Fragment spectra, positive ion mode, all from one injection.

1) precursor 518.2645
70.066, int 582 C4H8N+ | 72.082, int 1050 C4H10N+ | 74.061, int 337 | 86.097, int 9999 C5H12N+ | 104.053, int 1222 C4H10NS+ |
116.071, int 1572 C5H10NO2+ | 132.102, int 289 | 143.118, int 676 C7H15N2O+ | 159.077, int 768 C6H11N2O3+ | 159.113, int 492 C7H15N2O2+ |
171.113, int 504 C8H15N2O2+ | 173.129, int 403 C8H17N2O2+ | 187.108, int 791 C8H15N2O3+ | 187.144, int 581 C9H19N2O2+ | 201.124, int 760 C9H17N2O3+ |
215.139, int 236 | 227.139, int 453 | 233.150, int 259 | 244.166, int 255 | 247.111, int 665 |
272.160, int 1734 C18H24S+• | 286.141, int 308
Call: C22H40N5O7S+; most likely C22H39N5O7S as [M+H]+. No structure assigned. (p = 0.85). RT = 9.2 min

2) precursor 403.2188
60.045, int 810 C2H6NO+ | 70.066, int 1110 C4H8N+ | 72.081, int 740 C4H10N+ | 74.061, int 1618 C3H8NO+ | 86.097, int 9999 C5H12N+ |
129.066, int 755 C5H9N2O2+ | 129.102, int 1170 C6H13N2O+ | 132.102, int 2348 C6H14NO2+ | 143.118, int 2274 C7H15N2O+ | 157.133, int 4357 C8H17N2O+ |
170.060, int 865 C11H8NO+ | 171.113, int 913 C8H15N2O2+ | 173.129, int 1440 C8H17N2O2+ | 175.108, int 949 C7H15N2O3+ | 185.129, int 975 C9H17N2O2+ |
187.144, int 4465 C9H19N2O2+ | 201.123, int 6157 C9H17N2O3+ | 217.118, int 760 C9H17N2O4+ (loss of C8H14N2O3) | 219.134, int 2001 C9H19N2O4+ (loss of C8H12N2O3) | 229.118, int 691 C10H17N2O4+ (loss of C7H14N2O3) |
233.150, int 893 C10H21N2O4+ (loss of C7H10N2O3) | 260.139, int 705 C14H18N3O2+ (loss of C3H13NO5)
Call: C17H31N4O7+; most likely C17H30N4O7 as [M+H]+. No structure assigned. (p = 0.75). RT = 9.2 min

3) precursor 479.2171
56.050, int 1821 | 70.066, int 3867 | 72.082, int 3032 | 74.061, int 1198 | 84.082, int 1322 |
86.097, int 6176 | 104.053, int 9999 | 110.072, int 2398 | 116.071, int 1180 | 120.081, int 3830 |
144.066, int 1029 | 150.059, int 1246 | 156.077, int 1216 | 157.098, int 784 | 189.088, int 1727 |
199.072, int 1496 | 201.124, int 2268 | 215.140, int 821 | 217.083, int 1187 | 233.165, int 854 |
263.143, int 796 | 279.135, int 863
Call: Fragments with one fitting formula: 156.077 C6H10N3O2+, 144.066 C6H10NO3+, 120.081 C8H10N+, 116.071 C5H10NO2+, 86.097 C5H12N+, 84.082 C5H10N+, 74.061 C3H8NO+, 72.082 C4H10N+, 70.066 C4H8N+, 56.050 C3H6N+. Possible markers: 120.081 (phenylalanine immonium), 86.097 (leucine or isoleucine immonium), 70.066 (proline immonium). Ranked ion formulas (unconfirmed): C19H35N4O8S+ 0.09. RT = 9.2 min

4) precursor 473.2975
70.066, int 1416 C4H8N+ | 72.082, int 1743 C4H10N+ | 84.045, int 576 C4H6NO+ | 84.081, int 603 C5H10N+ | 86.097, int 9999 C5H12N+ |
116.071, int 1033 C5H10NO2+ | 132.102, int 1129 C6H14NO2+ | 143.118, int 1355 C7H15N2O+ | 156.139, int 735 C9H18NO+ | 171.113, int 888 C8H15N2O2+ |
183.113, int 726 C9H15N2O2+ | 185.165, int 3322 C10H21N2O+ | 197.129, int 2546 C10H17N2O2+ | 199.181, int 808 C11H23N2O+ | 201.124, int 953 C9H17N2O3+ |
213.160, int 1330 C11H21N2O2+ | 215.140, int 440 C10H19N2O3+ | 229.118, int 1297 C10H17N2O4+ | 230.078, int 491 C8H12N3O5+ | 239.176, int 531 C13H23N2O2+ |
243.134, int 2593 C11H19N2O4+ | 245.077, int 627
Call: C22H41N4O7+; most likely C22H40N4O7 as [M+H]+. No structure assigned. (p = 0.70). RT = 9.3 min

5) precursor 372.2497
70.066, int 499 C4H8N+ | 72.082, int 324 | 84.081, int 290 | 86.097, int 5244 C5H12N+ | 88.076, int 265 |
100.076, int 1492 C5H10NO+ | 110.072, int 224 | 116.071, int 369 | 132.102, int 384 | 143.118, int 613 C7H15N2O+ |
156.139, int 9999 C9H18NO+ | 157.133, int 564 | 171.113, int 530 C8H15N2O2+ | 189.124, int 229 | 203.139, int 300 |
213.160, int 4836 C11H21N2O2+ (loss of C7H13NO3) | 241.155, int 277 | 269.223, int 568 C15H29N2O2+ (loss of C3H5NO3)
Call: C18H34N3O5+; most likely C18H33N3O5 as [M+H]+. No structure assigned. (p = 0.81). RT = 9.3 min

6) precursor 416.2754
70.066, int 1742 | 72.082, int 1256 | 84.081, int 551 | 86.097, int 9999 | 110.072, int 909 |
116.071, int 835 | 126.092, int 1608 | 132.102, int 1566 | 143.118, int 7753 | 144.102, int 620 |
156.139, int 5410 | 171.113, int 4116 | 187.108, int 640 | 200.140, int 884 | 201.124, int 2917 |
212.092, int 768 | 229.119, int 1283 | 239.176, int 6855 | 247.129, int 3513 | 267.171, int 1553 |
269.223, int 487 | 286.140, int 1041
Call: Ranked ion formulas (unconfirmed): C20H38N3O6+ 0.67. If right, neutral C20H37N3O6, [M+H]+. If C20H38N3O6+: peaks explained: 286.140 C12H20N3O5+, 269.223 C15H29N2O2+, 267.171 C14H23N2O3+, 247.129 C10H19N2O5+, 239.176 C13H23N2O2+, 229.119 C10H17N2O4+, 212.092 C10H14NO4+, 201.124 C9H17N2O3+, 200.140 C9H18N3O2+, 187.108 C8H15N2O3+, 171.113 C8H15N2O2+, 156.139 C9H18NO+, 144.102 C7H14NO2+, 143.118 C7H15N2O+, 132.102 C6H14NO2+, 126.092 C7H12NO+, 116.071 C5H10NO2+, 110.072 C5H8N3+, 86.097 C5H12N+, 84.081 C5H10N+, 72.082 C4H10N+, 70.066 C4H8N+. RT = 9.3 min

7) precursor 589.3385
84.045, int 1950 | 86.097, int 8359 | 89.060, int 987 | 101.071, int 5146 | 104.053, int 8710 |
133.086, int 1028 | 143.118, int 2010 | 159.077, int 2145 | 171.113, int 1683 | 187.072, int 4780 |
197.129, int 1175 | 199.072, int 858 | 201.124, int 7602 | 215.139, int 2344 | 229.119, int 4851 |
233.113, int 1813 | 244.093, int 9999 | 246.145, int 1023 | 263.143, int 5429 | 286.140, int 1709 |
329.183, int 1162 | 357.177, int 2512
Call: Fragments with one fitting formula: 159.077 C6H11N2O3+, 101.071 C4H9N2O+, 89.060 C4H9O2+, 86.097 C5H12N+, 84.045 C4H6NO+. Possible markers: 86.097 (leucine or isoleucine immonium), 84.045 (glutamate or glutamine fragment). RT = 9.3 min

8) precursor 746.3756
70.066, int 5361 C4H8N+ | 72.082, int 5419 C4H10N+ | 86.097, int 2489 C5H12N+ | 129.103, int 3425 C6H13N2O+ | 157.097, int 1008 C7H13N2O2+ |
171.113, int 1484 C8H15N2O2+ | 197.129, int 1078 C10H17N2O2+ | 199.108, int 1756 C9H15N2O3+ | 201.124, int 2406 C9H17N2O3+ | 213.124, int 691 C10H17N2O3+ |
215.139, int 2727 C10H19N2O3+ | 225.124, int 2824 C11H17N2O3+ | 231.098, int 927 C9H15N2O5+ | 240.135, int 1537 C11H18N3O3+ | 243.134, int 1131 C11H19N2O4+ |
247.111, int 9999 | 254.150, int 1183 C12H20N3O3+ | 258.145, int 2798 C11H20N3O4+ | 300.156, int 1708 C13H22N3O5+ | 348.159, int 1880 |
353.219, int 1888 | 371.229, int 817
Call: Best ion formula, uncertain: C32H56N7O11S+. (p = 0.52). RT = 9.4 min

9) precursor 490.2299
70.066, int 6235 C4H8N+ | 72.082, int 1380 C4H10N+ | 84.082, int 870 C5H10N+ | 86.097, int 9999 C5H12N+ | 87.100, int 1189 |
102.056, int 888 C4H8NO2+ | 116.071, int 837 C5H10NO2+ | 120.081, int 1015 C8H10N+ | 132.081, int 1726 C9H10N+ | 159.092, int 947 C10H11N2+ |
183.114, int 1725 C9H15N2O2+ | 183.150, int 3315 C10H19N2O+ | 187.087, int 1411 C11H11N2O+ | 201.124, int 790 C9H17N2O3+ | 211.145, int 1288 C11H19N2O2+ |
216.114, int 2292 C12H14N3O+ | 217.082, int 1813 C8H13N2O5+ | 228.135, int 746 C10H18N3O3+ | 229.119, int 2176 C10H17N2O4+ | 244.109, int 1859 C13H14N3O2+ |
245.076, int 1831 C7H11N5O5+• | 246.078, int 1221
Call: C23H32N5O7+; most likely C23H31N5O7 as [M+H]+. No structure assigned. (p = 0.77). RT = 9.4 min

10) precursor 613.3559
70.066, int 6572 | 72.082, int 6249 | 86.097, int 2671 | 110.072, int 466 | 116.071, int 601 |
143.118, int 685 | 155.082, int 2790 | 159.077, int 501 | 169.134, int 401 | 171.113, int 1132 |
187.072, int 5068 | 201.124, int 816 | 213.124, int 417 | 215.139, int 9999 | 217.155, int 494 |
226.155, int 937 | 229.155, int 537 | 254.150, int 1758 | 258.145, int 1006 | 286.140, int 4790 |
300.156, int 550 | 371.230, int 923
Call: Fragments with one fitting formula: 159.077 C6H11N2O3+, 116.071 C5H10NO2+, 86.097 C5H12N+, 72.082 C4H10N+, 70.066 C4H8N+. Possible markers: 86.097 (leucine or isoleucine immonium), 70.066 (proline immonium). Ranked ion formulas (unconfirmed): C28H49N6O9+ 0.09. RT = 9.4 min

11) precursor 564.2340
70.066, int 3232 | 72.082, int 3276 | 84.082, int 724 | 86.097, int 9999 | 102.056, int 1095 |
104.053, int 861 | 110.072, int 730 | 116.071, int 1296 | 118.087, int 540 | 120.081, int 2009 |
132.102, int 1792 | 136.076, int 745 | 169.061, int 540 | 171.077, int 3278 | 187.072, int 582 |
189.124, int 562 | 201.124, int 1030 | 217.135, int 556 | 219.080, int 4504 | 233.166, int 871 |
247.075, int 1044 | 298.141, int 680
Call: Fragments with one fitting formula: 171.077 C7H11N2O3+, 169.061 C7H9N2O3+, 120.081 C8H10N+, 118.087 C5H12NO2+, 116.071 C5H10NO2+, 102.056 C4H8NO2+, 86.097 C5H12N+, 84.082 C5H10N+, 72.082 C4H10N+, 70.066 C4H8N+. Possible markers: 120.081 (phenylalanine immonium), 86.097 (leucine or isoleucine immonium), 70.066 (proline immonium). RT = 9.4 min

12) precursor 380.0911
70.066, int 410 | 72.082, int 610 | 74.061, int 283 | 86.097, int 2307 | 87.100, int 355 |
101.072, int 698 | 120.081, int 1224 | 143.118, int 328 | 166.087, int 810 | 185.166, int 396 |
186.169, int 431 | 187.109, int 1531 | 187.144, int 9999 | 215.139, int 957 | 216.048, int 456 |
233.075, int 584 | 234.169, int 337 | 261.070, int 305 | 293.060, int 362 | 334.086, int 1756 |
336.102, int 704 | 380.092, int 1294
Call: Neutral losses: CH2O2 to 334.086. Fragments with one fitting formula: 120.081 C8H10N+, 101.072 C4H9N2O+, 86.097 C5H12N+, 72.082 C4H10N+. Possible markers: 86.097 (leucine or isoleucine immonium). RT = 9.5 min

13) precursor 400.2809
70.066, int 1426 C4H8N+ | 72.082, int 815 C4H10N+ | 84.081, int 271 | 86.097, int 1902 C5H12N+ | 114.067, int 239 |
116.071, int 1152 C5H10NO2+ | 130.065, int 462 C9H8N+ | 142.123, int 9999 C8H16NO+ | 156.139, int 4138 C9H18NO+ | 159.092, int 554 C10H11N2+ |
170.060, int 1493 C11H8NO+ | 171.113, int 213 | 185.165, int 258 | 215.139, int 1860 C10H19N2O3+ (loss of C10H19NO2) | 241.191, int 1086 C13H25N2O2+ (loss of C7H13NO3) |
255.207, int 1034 C14H27N2O2+ (loss of C6H11NO3) | 269.187, int 216 | 283.202, int 251
Call: Best ion formula, uncertain: C20H38N3O5+. (p = 0.57). RT = 9.5 min

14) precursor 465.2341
70.066, int 2062 C4H8N+ | 72.082, int 1450 C4H10N+ | 84.045, int 1247 C4H6NO+ | 86.097, int 9999 C5H12N+ | 102.056, int 3396 C4H8NO2+ |
110.072, int 1189 C5H8N3+ | 116.071, int 1024 C5H10NO2+ | 120.081, int 7206 C8H10N+ | 132.102, int 1016 C6H14NO2+ | 143.118, int 7450 C7H15N2O+ |
156.077, int 1733 C6H10N3O2+ | 156.139, int 7099 C9H18NO+ | 157.143, int 2131 | 166.087, int 3264 C9H12NO2+ | 171.113, int 2863 C8H15N2O2+ |
177.103, int 5580 C10H13N2O+ | 187.072, int 1151 C7H11N2O4+ | 197.129, int 2427 C10H17N2O2+ | 205.098, int 1335 C11H13N2O2+ | 231.113, int 2308 C13H15N2O2+ |
243.134, int 1650 C11H19N2O4+ | 277.119, int 2324 C14H17N2O4+ (loss of C8H16N2O3)
Call: Best ion formula, uncertain: C22H33N4O7+. (p = 0.59). RT = 9.5 min

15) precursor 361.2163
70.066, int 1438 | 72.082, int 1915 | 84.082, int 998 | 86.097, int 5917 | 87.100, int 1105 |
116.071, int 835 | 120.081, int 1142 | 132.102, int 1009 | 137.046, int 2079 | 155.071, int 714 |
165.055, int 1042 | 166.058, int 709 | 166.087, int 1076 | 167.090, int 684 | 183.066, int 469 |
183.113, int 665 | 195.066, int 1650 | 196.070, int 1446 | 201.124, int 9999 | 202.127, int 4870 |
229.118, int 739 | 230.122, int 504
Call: Tentatively Asp-Leu-Ile, CCC(C)C(NC(=O)C(CC(C)C)NC(=O)C(N)CC(=O)O)C(=O)O or a related isomer (C16H29N3O6, [M+H]+). Likely class: Polypeptides. What was isolated is the M+1 isotope of that ion. (p = 0.51). RT = 9.6 min

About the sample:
Organism or sample type: Mus musculus
Acquired on: Q-Exactive
Study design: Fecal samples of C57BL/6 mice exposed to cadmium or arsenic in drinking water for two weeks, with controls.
Sample: material: feces; strain: C57BL/6; method: nanoLC Q-Exactive positive DDA; medium: drinking water; time: 2 weeks exposure
Project: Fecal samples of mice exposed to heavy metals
